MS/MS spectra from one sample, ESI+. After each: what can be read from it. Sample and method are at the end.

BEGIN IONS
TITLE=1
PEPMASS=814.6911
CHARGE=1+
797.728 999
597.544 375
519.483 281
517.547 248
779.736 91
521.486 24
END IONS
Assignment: Ion formula C51H92NO6+; adduct and structure open. A better scan would help confirm this. Some main peaks are unassigned, so the spectrum may be mixed. RT = 1542 s

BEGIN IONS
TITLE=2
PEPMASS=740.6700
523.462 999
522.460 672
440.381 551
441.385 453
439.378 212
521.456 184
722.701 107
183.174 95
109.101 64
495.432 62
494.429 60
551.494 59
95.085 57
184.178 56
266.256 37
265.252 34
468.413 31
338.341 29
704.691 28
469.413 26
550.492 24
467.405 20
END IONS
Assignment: Low-mass fragments fit 109.101 C8H13+, 95.085 C7H11+. RT = 1559 s

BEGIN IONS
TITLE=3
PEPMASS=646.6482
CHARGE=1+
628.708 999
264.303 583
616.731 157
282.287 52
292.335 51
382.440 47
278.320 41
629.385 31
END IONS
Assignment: Ion formula C43H84NO2+; adduct and structure open. A better scan would help confirm this. Some main peaks are unassigned, so the spectrum may be mixed. RT = 1545 s

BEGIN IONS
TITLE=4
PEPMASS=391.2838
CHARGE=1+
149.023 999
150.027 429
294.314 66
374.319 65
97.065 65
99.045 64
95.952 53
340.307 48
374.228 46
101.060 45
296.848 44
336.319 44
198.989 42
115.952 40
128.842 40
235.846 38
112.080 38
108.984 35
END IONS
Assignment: Likely formula C24H38O4 ([M+H]+, ion C24H39O4+). Class: Benzene and substituted derivatives. RT = 1550 s.
Candidates for C24H38O4 [M+H]+, with the chance of each: Dioctyl Phthalate, CCCCCCCCOC(=O)c1ccccc1C(=O)OCCCCCCCC 0.05; Diisooctyl phthalate, CC(C)CCCCCOC(=O)c1ccccc1C(=O)OCCCCCC(C)C 0.05; Di-n-2-propylpentylphthalate, CCCC(CCC)COC(=O)c1ccccc1C(=O)OCC(CCC)CCC 0.04; none of these 0.86

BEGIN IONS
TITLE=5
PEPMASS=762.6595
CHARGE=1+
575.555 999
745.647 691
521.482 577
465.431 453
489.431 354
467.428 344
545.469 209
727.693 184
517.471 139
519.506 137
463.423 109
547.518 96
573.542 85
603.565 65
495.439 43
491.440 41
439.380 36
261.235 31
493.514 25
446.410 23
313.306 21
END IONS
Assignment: Tentative composition C47H88NO6+. RT = 1545 s

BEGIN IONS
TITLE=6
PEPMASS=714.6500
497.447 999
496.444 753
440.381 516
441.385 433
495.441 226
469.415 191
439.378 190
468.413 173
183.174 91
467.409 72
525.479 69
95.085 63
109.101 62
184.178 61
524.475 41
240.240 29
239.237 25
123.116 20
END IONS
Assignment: Tentative composition C43H86NO6+. What was isolated is the M+2 isotope of that ion. RT = 1560 s

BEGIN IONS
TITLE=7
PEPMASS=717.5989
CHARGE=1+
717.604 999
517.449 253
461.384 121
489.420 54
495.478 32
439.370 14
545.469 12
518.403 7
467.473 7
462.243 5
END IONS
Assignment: Ion formula C43H82NaO6+; adduct and structure open. A better scan would help confirm this. RT = 1558 s

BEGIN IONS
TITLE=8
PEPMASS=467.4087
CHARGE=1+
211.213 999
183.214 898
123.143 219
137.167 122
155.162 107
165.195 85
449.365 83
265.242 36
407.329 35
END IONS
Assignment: Tentative composition C29H55O4+. A better scan would help confirm this. RT = 1564 s

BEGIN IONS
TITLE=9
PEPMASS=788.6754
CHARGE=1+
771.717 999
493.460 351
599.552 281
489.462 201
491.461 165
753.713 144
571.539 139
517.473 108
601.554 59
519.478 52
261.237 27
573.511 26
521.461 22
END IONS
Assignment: Ion formula C49H90NO6+; adduct and structure open. A better scan would help confirm this. Some main peaks are unassigned, so the spectrum may be mixed. RT = 1542 s

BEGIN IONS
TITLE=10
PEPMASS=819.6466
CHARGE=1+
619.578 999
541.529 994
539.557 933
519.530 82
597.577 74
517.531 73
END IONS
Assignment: Likely formula C51H88O6 ([M+Na]+, ion C51H88NaO6+). Class: Glycerolipids. A better scan would help confirm this. RT = 1543 s

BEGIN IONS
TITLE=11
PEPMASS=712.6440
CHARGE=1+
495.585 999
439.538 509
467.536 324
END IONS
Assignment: Tentative composition C43H86NO6+. RT = 1555 s

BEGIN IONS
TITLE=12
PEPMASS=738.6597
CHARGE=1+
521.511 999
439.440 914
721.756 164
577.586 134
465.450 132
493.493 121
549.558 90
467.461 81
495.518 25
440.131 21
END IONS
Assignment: Ion formula C45H88NO6+; adduct and structure open. A better scan would help confirm this. RT = 1565 s

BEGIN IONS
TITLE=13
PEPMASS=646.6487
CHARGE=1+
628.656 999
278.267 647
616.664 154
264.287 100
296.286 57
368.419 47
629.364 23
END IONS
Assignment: Tentative composition C43H84NO2+. A better scan would help confirm this. Some main peaks are unassigned, so the spectrum may be mixed. RT = 1536 s

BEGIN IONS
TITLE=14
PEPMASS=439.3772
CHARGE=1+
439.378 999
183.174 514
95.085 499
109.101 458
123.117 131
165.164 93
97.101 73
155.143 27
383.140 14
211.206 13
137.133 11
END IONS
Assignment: Fragments: 183.174 C12H23O+, 123.117 C9H15+, 109.101 C8H13+, 95.085 C7H11+. Tentative composition C27H51O4+. Class: Glycerolipids. RT = 1558 s

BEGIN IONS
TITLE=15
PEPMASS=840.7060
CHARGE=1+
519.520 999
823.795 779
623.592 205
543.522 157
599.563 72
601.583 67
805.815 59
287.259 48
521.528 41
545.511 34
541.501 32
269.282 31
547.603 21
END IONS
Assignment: Tentative composition C53H94NO6+. A better scan would help confirm this. RT = 1563 s

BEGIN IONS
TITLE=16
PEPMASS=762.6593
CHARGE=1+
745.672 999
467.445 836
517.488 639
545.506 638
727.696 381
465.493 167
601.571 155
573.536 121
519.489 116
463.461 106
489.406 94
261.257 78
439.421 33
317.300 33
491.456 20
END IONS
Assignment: Ion formula C47H88NO6+; adduct and structure open. A better scan would help confirm this. RT = 1535 s

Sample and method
Organism: Homo sapiens
Instrument: LTQ Velos ETD
Method: LC-MS/MS lipidomics, positive mode
Material: blood plasma
Data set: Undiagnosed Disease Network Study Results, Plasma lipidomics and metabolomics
